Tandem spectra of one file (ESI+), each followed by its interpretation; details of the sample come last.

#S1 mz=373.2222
- abundant (>30%): 109.101 [C8H13+], 135.117 [C10H15+], 175.148 [C13H19+], 193.159 [C13H21O+]
- less abundant (5-30%): 81.070 [C6H9+], 95.085 [C7H11+], 107.085 [C8H11+], 119.085 [C9H11+], 121.101 [C9H13+], 123.080 [C8H11O+], 123.116 [C9H15+], 133.101 [C10H13+], 137.096 [C9H13O+], 149.132 [C11H17+], 151.111 [C10H15O+], 151.148 [C11H19+], 165.164 [C12H21+], 211.169 [C13H23O2+]
- low abundance (<5%): 83.049, 93.070, 109.064 [C7H9O+], 153.127 [C10H17O+]
-> Ion C19H33O7+, likely [M+H]+ of C19H32O7; structure open. RT 542 s.
Structure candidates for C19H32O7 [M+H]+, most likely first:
- CC1=CC(=O)CC(C)(C)C1CCC(C)OC1OC(CO)C(O)C(O)C1O: 0.12
- not listed: 0.88

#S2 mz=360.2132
- abundant (>30%): 86.096 [C5H12N+], 201.123 [C9H17N2O3+]
- less abundant (5-30%): 141.102 [C7H13N2O+], 156.102 [C8H14NO2+], 183.112 [C9H15N2O2+], 184.096 [C9H14NO3+]
- low abundance (<5%): 86.060, 88.039 [C3H6NO2+], 132.101, 138.091 [C8H12NO+], 306.243
-> Tentatively Asp-Leu-Ile, CCC(C)C(NC(=O)C(CC(C)C)NC(=O)C(N)CC(=O)O)C(=O)O or a related isomer (C16H29N3O6, [M+H]+). Class: Polypeptides. RT 539 s.
Structure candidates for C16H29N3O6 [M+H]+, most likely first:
- Asp-Ile-Ile, CCC(C)C(NC(=O)C(NC(=O)C(N)CC(=O)O)C(C)CC)C(=O)O: 0.11
- Asp-Leu-Ile, CCC(C)C(NC(=O)C(CC(C)C)NC(=O)C(N)CC(=O)O)C(=O)O: 0.08
- Asp-Leu-Leu, CC(C)CC(NC(=O)C(CC(C)C)NC(=O)C(N)CC(=O)O)C(=O)O: 0.07
- Asp-Ile-Leu, CCC(C)C(NC(=O)C(N)CC(=O)O)C(=O)NC(CC(C)C)C(=O)O: 0.07
- not listed: 0.67

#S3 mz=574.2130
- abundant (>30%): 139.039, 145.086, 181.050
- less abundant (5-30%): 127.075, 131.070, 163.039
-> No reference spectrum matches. Formula: undetermined. Small ions: 145.086 C7H13O3+, 139.039 C7H7O3+, 131.070 C6H11O3+, 127.075 C7H11O2+. RT 540 s.

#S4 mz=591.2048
- abundant (>30%): 232.070 [C11H13NaO4+•], 591.205 [precursor]
- less abundant (5-30%): 113.020 [C3H6NaO3+], 137.024, 185.042 [C6H10NaO5+], 201.037 [C6H10NaO6+], 203.052 [C6H12NaO6+], 232.096, 233.079, 351.104 [C15H20NaO8+], 365.120 [C16H22NaO8+], 381.116 [C18H21O9+], 407.128, 458.478
- low abundance (<5%): 114.101, 167.796, 174.833
-> Ion C27H36NaO13+, likely [M+Na]+ of C27H36O13; structure open. RT 540 s.
Structure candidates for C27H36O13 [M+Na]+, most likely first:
- Guaiacylglycerol beta-sinapyl ether 7-O-glucoside, COc1cc(C(OC2OC(CO)C(O)C(O)C2O)C(CO)Oc2c(OC)cc(C=CCO)cc2OC)ccc1O: 0.11
- COc1cc(C(O)C(COC2OC(CO)C(O)C(O)C2O)Oc2c(OC)cc(C=CCO)cc2OC)ccc1O: 0.07
- Citrusin B, COc1cc(C(O)C(CO)Oc2c(OC)cc(C=CCO)cc2OC)ccc1OC1OC(CO)C(O)C(O)C1O: 0.06
- not listed: 0.76

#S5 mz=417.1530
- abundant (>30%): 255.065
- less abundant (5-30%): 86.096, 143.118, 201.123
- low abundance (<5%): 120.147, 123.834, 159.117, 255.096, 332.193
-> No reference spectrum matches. Formula: undetermined. Small ions: 143.118 C7H15N2O+, 86.096 C5H12N+. RT 537 s.

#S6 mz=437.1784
- abundant (>30%): 203.052 [C6H12NaO6+]
- less abundant (5-30%): 173.132 [C13H17+], 191.143 [C13H19O+], 393.191, 407.169
- low abundance (<5%): 131.085, 133.100 [C10H13+], 437.179 [precursor]
-> Ion C20H30NaO9+, likely [M+Na]+ of C20H30O9; structure open. RT 545 s.

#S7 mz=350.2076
- abundant (>30%): 86.096 [C5H12N+], 157.133 [C8H17N2O+]
- less abundant (5-30%): 120.080 [C8H10N+], 166.086 [C9H12NO2+]
- low abundance (<5%): 340.700
-> [M+H]+ of C18H27N3O4; probably Ile-Ala-Phe, CCC(C)C(N)C(=O)NC(C)C(=O)NC(Cc1ccccc1)C(=O)O or a near isomer. Class: Polypeptides. RT 545 s.
Structure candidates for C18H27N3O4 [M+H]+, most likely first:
- Ile-Ala-Phe, CCC(C)C(N)C(=O)NC(C)C(=O)NC(Cc1ccccc1)C(=O)O: 0.71
- Leu-Ala-Phe, CC(C)CC(N)C(=O)NC(C)C(=O)NC(Cc1ccccc1)C(=O)O: 0.06
- not listed: 0.23

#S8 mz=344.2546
- abundant (>30%): 86.096 [C5H12N+]
- less abundant (5-30%): 185.164 [C10H21N2O+]
- low abundance (<5%): 132.102 [C6H14NO2+], 245.189
-> Tentatively Val-Leu-Ile, CCC(C)C(NC(=O)C(CC(C)C)NC(=O)C(N)C(C)C)C(=O)O or a related isomer (C17H33N3O4, [M+H]+). Class: Polypeptides. RT 544 s.

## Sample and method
Source: Sorghum bicolor
MS platform: Orbitrap Fusion
Method: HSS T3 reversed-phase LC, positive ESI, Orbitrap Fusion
Material: root
Strain: accession PI56
Dataset: Sorghum Root Metabolomics
Tags: Sorghum, root, plant
